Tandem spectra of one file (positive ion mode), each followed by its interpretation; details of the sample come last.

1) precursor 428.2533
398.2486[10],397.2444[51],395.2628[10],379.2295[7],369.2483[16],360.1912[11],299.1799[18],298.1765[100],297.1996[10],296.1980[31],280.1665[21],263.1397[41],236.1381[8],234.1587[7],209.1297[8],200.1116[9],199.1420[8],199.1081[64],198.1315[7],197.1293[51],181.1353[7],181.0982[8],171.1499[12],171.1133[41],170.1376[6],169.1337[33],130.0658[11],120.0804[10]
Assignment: Losses from the precursor: C5H8 to 360.1912. Tentative formulas, best first: C24H34N3O4+ (90% of fragment height). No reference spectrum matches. Elutes at 4.0 min.

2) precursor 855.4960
855.4952[17] [C43H67N8O10+ (precursor)],497.3141[9],496.3113[31],478.3016[5],468.3156[7],459.2583[5],398.2466[7],397.2437[29],395.2637[4],369.2487[5],361.1939[19],360.1910[100],298.1755[19],296.1963[6],263.1388[17],199.1075[4],197.1280[8],169.1332[4] [C9H17N2O+]
Assignment: [M+H]+ of C43H66N8O10; a weak lead is CC(C)C(NC(=O)C(NC(=O)C1CCCN1C(=O)C(N)C(C)O)C(C)C)C(=O)NC(C(=O)N1CCCC1C(=O)N1CCCC1C(=O)NC(Cc1ccccc1)C(=O)O)C(C)C or something close to it. Elutes at 4.0 min.
Possible structures for C43H66N8O10 [M+H]+ (probability): CC(C)C(NC(=O)C(NC(=O)C1CCCN1C(=O)C(N)C(C)O)C(C)C)C(=O)NC(C(=O)N1CCCC1C(=O)N1CCCC1C(=O)NC(Cc1ccccc1)C(=O)O)C(C)C 0.61; not listed 0.39

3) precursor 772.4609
772.4554[8] [C39H62N7O9+ (precursor)],725.4218[11] [C38H57N6O8+],583.3242[13],572.3439[8],474.2801[32],473.2763[100],455.2669[10],397.2484[9],376.2248[10],360.1916[7],342.1801[15],279.1702[10] [C15H23N2O3+],245.1189[30],230.1152[14],229.1548[18] [C11H21N2O3+],215.1418[7],213.1228[12] [C10H17N2O3+],213.0870[8],201.1231[25] [C9H17N2O3+],197.1288[10] [C10H17N2O2+],195.1156[8] [C15H15+],183.1492[7] [C10H19N2O+],181.0992[7],173.1302[7] [C8H17N2O2+],169.1339[12] [C9H17N2O+],126.0543[7] [C6H8NO2+],120.0815[8] [C8H10N+],110.0713[6] [C5H8N3+]
Assignment: Likely formula C39H61N7O9 ([M+H]+, ion C39H62N7O9+). This scan alone may not settle the call. Elutes at 4.2 min.

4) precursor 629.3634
629.3616[23] [C32H49N6O7+ (precursor)],512.2910[16] [C27H38N5O5+],473.2705[22],373.2235[15],329.2236[14],328.2204[43],326.2058[15],318.1884[14],302.1512[16],284.1328[31],259.1357[14],254.1479[22],245.1224[29],231.1647[15],230.1135[22] [C9H16N3O4+],229.1529[69] [C11H21N2O3+],229.0997[14],217.1311[45],215.1378[15],211.1438[69] [C11H19N2O2+],195.1104[16],183.1477[100],155.0816[58] [C7H11N2O2+],130.1015[15],127.0855[28],120.0804[30] [C8H10N+],110.0710[17] [C5H8N3+],86.0947[15] [C5H12N+]
Assignment: [M+H]+ of C32H48N6O7; a weak lead is CCC(C)C(NC(=O)C1CCCN1C(=O)C(Cc1ccccc1)NC(=O)C1CCCN1C(=O)CN)C(=O)NC(C(=O)O)C(C)C or something close to it. Class: Polypeptides. Elutes at 4.0 min.
Possible structures for C32H48N6O7 [M+H]+ (probability): CCC(C)C(NC(=O)C1CCCN1C(=O)C(Cc1ccccc1)NC(=O)C1CCCN1C(=O)CN)C(=O)NC(C(=O)O)C(C)C 0.33; CC(C)CC(NC(=O)C1CCCN1C(=O)C(Cc1ccccc1)NC(=O)C1CCCN1C(=O)CN)C(=O)NC(C(=O)O)C(C)C (in silico) 0.04; not listed 0.63

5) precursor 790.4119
790.4114[100] [C41H56N7O9+ (precursor)],627.3494[8],562.2635[8],548.2698[4],531.2959[5],530.2972[19],505.2426[6],408.1886[13],390.1782[5],384.2304[20],383.2283[99],365.2188[4],337.2221[5],286.1744[35],270.1432[5],262.1273[6],261.1231[23] [C14H17N2O3+],252.1316[4],245.1261[14],233.1281[20] [C13H17N2O2+],230.1577[5],229.1544[67] [C11H21N2O3+],217.1326[11] [C13H17N2O+],183.1474[5],155.0813[20] [C7H11N2O2+],136.0753[10] [C8H10NO+],127.0867[5] [C6H11N2O+],120.0805[11] [C8H10N+]
Assignment: Likely CCC(C)C(NC(=O)C1CCCN1C(=O)CNC(=O)C1CCCN1C(=O)C(Cc1ccccc1)NC(=O)C1CCCN1C(=O)C(N)Cc1ccc(O)cc1)C(=O)O or a close isomer (C41H55N7O9, [M+H]+). Elutes at 4.0 min.
Possible structures for C41H55N7O9 [M+H]+ (probability): CCC(C)C(NC(=O)C1CCCN1C(=O)CNC(=O)C1CCCN1C(=O)C(Cc1ccccc1)NC(=O)C1CCCN1C(=O)C(N)Cc1ccc(O)cc1)C(=O)O 0.72; not listed 0.28

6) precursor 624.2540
624.2537[100] [C29H39N5NaO7S+ (precursor)],622.0356[25],540.0125[4],529.2031[2],528.1993[8],527.1987[30],509.1876[3],482.1943[2],481.1926[8],382.1763[4],381.1372[2],380.1300[10],379.1455[2],360.1951[2],285.1254[6],243.1326[3],229.1561[4],217.1342[3] [C13H17N2O+],215.1409[3],212.1087[2],211.1485[3],203.1033[2],189.0879[2],185.0935[2],183.1512[2] [C10H19N2O+],138.0530[3] [C5H9NNaO2+],120.0823[4] [C8H10N+],116.0722[6] [C5H10NO2+]
Assignment: Likely formula C29H39N5O7S ([M+Na]+, ion C29H39N5NaO7S+). This scan alone may not settle the call. Elutes at 4.0 min.

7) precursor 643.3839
643.3809[18] [C33H51N6O7+ (precursor)],512.2862[10],473.2817[7],428.2158[9],399.2025[17],387.2400[10],371.2109[9],343.2429[21],342.2402[91],302.1517[21],284.1396[18] [C16H18N3O2+],274.1533[11],268.1662[12] [C13H22N3O3+],266.1193[10] [C17H16NO2+],252.1378[7] [C17H18NO+],245.1878[16],245.1284[14] [C14H17N2O2+],244.1313[6],229.1561[49],217.1346[23] [C13H17N2O+],212.1479[8],211.1443[81] [C11H19N2O2+],184.1557[13],183.1501[100] [C10H19N2O+],155.0834[54] [C7H11N2O2+],127.0877[27] [C6H11N2O+],120.0816[24] [C8H10N+],86.0985[10]
Assignment: [M+H]+ of C33H50N6O7; a weak lead is CCC(C)C(NC(=O)C1CCCN1C(=O)C(Cc1ccccc1)NC(=O)C1CCCN1C(=O)CN)C(=O)NC(CC(C)C)C(=O)O or something close to it. Elutes at 4.2 min.
Possible structures for C33H50N6O7 [M+H]+ (probability): CCC(C)C(NC(=O)C(NC(=O)C1CCCN1C(=O)C(Cc1ccccc1)NC(=O)C1CCCN1C(=O)CN)C(C)CC)C(=O)O 0.09; CCC(C)C(NC(=O)C1CCCN1C(=O)C(Cc1ccccc1)NC(=O)C1CCCN1C(=O)CN)C(=O)NC(CC(C)C)C(=O)O 0.03; not listed 0.88

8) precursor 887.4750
887.4749[100] [C46H63N8O10+ (precursor)],773.4119[4],772.4150[9],628.3565[7],627.3574[14],562.2709[6],512.2882[8],481.2893[13],480.2877[42],408.1974[5],366.2258[13],365.2226[37],338.2294[8],337.2267[25],326.2097[7],268.1682[5],261.1271[7],252.1397[5],245.1299[10],244.1324[7],233.1298[9] [C13H17N2O2+],229.1553[7] [C11H21N2O3+],217.1363[8] [C13H17N2O+],215.1432[4] [C15H19O+],211.1484[7] [C16H19+],183.1505[9] [C10H19N2O+],155.0824[6] [C7H11N2O2+],120.0830[5]
Assignment: Likely formula C46H62N8O10 ([M+H]+, ion C46H63N8O10+). Elutes at 4.0 min.
Possible structures for C46H62N8O10 [M+H]+ (probability): CCC(C)C(NC(=O)C1CCCN1C(=O)CNC(=O)C1CCCN1C(=O)C(Cc1ccccc1)NC(=O)C1CCCN1C(=O)C(N)Cc1ccc(O)cc1)C(=O)N1CCCC1C(=O)O 0.30; CC(C)CC(NC(=O)C1CCCN1C(=O)CNC(=O)C1CCCN1C(=O)C(Cc1ccccc1)NC(=O)C1CCCN1C(=O)C(N)Cc1ccc(O)cc1)C(=O)N1CCCC1C(=O)O (in silico) 0.03; not listed 0.67

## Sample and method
Source given for the study: environmental samples
Instrument: maXis
Preparation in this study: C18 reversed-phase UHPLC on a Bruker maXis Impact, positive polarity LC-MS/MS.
Setting: cave
Material: bacterial isolate
Data set: Cave Bacteria Metabolic Profiling
Repository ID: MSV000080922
